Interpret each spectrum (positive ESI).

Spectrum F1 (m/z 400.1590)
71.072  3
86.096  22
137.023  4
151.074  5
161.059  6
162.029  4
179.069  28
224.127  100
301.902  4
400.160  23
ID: Ion C18H26NO9+, likely [M+H]+ of C18H25NO9; structure open. Likely class: Organooxygen compounds. Confidence 0.88. It comes off at 316 s.
Peak assignments: 86.096: C5H12N+; 137.023: C7H5O3+; 151.074: C9H11O2+; 161.059: C10H9O2+; 179.069: C10H11O3+; 224.127: C12H18NO3+; 400.160: C18H26NO9+ (precursor)
Ranked candidates for C18H25NO9 [M+H]+: CCC(C(=O)c1ccc(OC2OC(C(=O)O)C(O)C(O)C2O)c(O)c1)N(C)C (in silico) 11%; CCC(C(=O)c1ccc(O)c(OC2OC(C(=O)O)C(O)C(O)C2O)c1)N(C)C (in silico) 4%; not listed 85%

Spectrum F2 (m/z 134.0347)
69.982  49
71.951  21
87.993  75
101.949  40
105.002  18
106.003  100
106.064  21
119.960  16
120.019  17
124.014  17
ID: Precursor loses C2H4 to 106.003, C2H6O to 87.993. It comes off at 316 s.

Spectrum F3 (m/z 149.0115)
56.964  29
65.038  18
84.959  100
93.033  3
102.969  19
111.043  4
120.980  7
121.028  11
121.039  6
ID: Precursor loses C2H6O to 102.969. It comes off at 316 s.

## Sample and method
Sample origin: Homo sapiens
Acquired on: Orbitrap Fusion Lumos
Group: suite 3 material B
Method: C18 HSS T3, positive mode
Extract: cold ethanol protein precipitation
Material: plasma (NIST RM 8231 suite)
Title: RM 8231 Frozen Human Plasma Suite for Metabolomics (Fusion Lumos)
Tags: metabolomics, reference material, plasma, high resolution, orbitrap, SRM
